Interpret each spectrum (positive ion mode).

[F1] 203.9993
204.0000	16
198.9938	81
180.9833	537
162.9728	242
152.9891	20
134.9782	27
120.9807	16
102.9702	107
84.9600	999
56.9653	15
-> Reads as inorganic or metal-containing ion. (p = 0.80). RT = 132 s

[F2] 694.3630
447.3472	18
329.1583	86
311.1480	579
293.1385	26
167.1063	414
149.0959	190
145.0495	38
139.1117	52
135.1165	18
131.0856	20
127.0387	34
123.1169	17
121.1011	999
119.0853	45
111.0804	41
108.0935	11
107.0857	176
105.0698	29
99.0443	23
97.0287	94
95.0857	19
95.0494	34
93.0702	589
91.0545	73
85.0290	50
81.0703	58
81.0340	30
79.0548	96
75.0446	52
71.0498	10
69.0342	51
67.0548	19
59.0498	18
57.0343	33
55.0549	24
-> Low-mass fragments fit 121.1011 C9H13+, 107.0857 C8H11+, 93.0702 C7H9+, 91.0545 C7H7+, 85.0290 C4H5O2+, 81.0703 C6H9+, 79.0548 C6H7+, 75.0446 C3H7O2+, 69.0342 C4H5O+. Ranked ion formulas (unconfirmed): C32H56NO15+ 0.28. RT = 138 s

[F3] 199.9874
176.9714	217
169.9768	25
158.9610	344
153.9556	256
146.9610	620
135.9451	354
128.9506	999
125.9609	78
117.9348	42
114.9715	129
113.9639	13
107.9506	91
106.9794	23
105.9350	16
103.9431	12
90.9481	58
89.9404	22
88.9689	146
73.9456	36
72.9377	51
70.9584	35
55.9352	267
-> Reads as inorganic or metal-containing ion. (p = 0.80). RT = 138 s

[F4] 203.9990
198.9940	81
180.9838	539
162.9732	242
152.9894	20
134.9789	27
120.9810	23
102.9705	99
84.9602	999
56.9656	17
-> Reads as inorganic or metal-containing ion. (p = 0.80). RT = 137 s

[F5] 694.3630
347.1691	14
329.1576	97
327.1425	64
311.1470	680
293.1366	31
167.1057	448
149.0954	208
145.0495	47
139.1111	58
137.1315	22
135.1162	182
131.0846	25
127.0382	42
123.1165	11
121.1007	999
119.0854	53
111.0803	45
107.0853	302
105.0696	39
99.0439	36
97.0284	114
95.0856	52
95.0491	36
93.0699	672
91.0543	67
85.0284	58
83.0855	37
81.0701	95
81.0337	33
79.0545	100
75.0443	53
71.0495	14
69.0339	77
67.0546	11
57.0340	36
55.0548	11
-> Low-mass fragments fit 119.0854 C9H11+, 107.0853 C8H11+, 95.0856 C7H11+, 93.0699 C7H9+, 91.0543 C7H7+, 85.0284 C4H5O2+, 81.0701 C6H9+, 79.0545 C6H7+, 75.0443 C3H7O2+. RT = 136 s

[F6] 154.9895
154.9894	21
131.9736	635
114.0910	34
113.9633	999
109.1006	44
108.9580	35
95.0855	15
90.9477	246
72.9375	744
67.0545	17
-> Reads as inorganic or metal-containing ion. (p = 0.80). RT = 136 s

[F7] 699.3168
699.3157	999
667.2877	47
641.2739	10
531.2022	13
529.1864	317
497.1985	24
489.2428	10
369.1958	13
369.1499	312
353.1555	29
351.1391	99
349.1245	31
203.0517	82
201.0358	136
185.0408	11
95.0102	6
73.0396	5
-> Ion formula probably C40H44N4NaO6+. Another ion of the same compound would help confirm this. (p = 0.51). RT = 133 s.
Assigned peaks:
  m/z 349.1245 C25H17O2+
  m/z 351.1391 C25H19O2+
  m/z 353.1555 C25H21O2+
  m/z 369.1499 C25H21O3+
  m/z 667.2877 C39H40N4NaO5+ loss of CH4O
  m/z 699.3157 C40H44N4NaO6+ (precursor)

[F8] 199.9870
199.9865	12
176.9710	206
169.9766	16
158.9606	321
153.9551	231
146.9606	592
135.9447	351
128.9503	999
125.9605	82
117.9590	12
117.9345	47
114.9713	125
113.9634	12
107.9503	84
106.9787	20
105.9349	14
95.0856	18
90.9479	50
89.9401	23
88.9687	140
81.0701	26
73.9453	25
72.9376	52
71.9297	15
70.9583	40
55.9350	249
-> Reads as inorganic or metal-containing ion. (p = 0.80). RT = 135 s

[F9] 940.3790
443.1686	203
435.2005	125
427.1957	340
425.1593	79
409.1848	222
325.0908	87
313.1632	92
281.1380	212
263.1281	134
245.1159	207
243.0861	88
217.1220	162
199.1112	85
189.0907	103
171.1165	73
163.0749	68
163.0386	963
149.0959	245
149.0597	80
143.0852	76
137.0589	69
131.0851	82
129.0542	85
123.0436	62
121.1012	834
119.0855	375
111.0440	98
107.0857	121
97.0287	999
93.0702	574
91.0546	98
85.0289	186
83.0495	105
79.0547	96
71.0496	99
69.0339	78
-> Low-mass fragments fit 121.1012 C9H13+, 119.0855 C9H11+, 107.0857 C8H11+, 93.0702 C7H9+, 91.0546 C7H7+, 85.0289 C4H5O2+, 79.0547 C6H7+. RT = 138 s

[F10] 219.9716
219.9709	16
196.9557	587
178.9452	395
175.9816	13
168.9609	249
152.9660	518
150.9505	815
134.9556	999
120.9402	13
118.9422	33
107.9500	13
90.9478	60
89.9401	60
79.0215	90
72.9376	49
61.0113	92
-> Reads as inorganic or metal-containing ion. (p = 0.80). RT = 133 s

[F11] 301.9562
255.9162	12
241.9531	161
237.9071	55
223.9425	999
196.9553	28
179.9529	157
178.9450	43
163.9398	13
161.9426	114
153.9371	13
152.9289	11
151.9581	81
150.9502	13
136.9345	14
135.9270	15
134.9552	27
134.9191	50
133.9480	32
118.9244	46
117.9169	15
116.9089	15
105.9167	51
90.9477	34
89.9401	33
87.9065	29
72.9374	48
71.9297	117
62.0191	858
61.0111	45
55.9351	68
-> Reads as inorganic or metal-containing ion. (p = 0.80). RT = 134 s

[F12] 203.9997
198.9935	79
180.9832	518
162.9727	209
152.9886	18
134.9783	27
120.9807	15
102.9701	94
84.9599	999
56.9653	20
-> Reads as inorganic or metal-containing ion. (p = 0.80). RT = 134 s

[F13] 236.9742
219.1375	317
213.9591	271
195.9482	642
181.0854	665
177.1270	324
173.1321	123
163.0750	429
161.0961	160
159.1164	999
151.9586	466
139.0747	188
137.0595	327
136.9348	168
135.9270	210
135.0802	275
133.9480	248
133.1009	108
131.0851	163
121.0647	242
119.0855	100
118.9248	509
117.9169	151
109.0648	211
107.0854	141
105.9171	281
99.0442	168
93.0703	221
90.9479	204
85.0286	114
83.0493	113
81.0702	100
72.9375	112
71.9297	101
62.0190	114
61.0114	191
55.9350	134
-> Probably not a sample metabolite as such: iron adduct ion, FeC5H11NO4S+. (p = 0.84). RT = 135 s

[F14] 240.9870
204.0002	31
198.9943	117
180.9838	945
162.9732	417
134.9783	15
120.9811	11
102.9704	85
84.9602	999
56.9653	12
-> Reads as inorganic or metal-containing ion. (p = 0.80). RT = 135 s

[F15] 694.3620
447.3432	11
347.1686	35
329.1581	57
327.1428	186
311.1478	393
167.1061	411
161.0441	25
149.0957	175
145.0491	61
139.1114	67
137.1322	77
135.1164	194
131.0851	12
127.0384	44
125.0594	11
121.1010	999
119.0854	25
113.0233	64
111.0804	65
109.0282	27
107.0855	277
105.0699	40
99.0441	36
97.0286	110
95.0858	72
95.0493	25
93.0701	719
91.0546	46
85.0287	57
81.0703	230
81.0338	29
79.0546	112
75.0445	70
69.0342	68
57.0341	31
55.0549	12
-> Low-mass fragments fit 137.1322 C10H17+, 121.1010 C9H13+, 113.0233 C5H5O3+, 107.0855 C8H11+, 95.0858 C7H11+, 93.0701 C7H9+, 85.0287 C4H5O2+, 81.0703 C6H9+, 79.0546 C6H7+, 75.0445 C3H7O2+, 69.0342 C4H5O+. Ranked ion formulas (unconfirmed): C32H56NO15+ 0.20. RT = 131 s

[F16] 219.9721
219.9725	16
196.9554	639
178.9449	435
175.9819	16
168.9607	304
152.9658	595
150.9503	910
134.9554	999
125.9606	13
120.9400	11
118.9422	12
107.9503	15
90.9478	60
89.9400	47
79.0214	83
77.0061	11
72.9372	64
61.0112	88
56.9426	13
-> Reads as inorganic or metal-containing ion. (p = 0.80). RT = 136 s

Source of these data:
Organism or sample type: Ichnocarpus frutescens
Mass spectrometer: Q Exactive
Method: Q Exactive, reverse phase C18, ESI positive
Material: leaves
Extract: ethyl acetate (100%)
Dataset: sdiv ecometabolomics toydataset
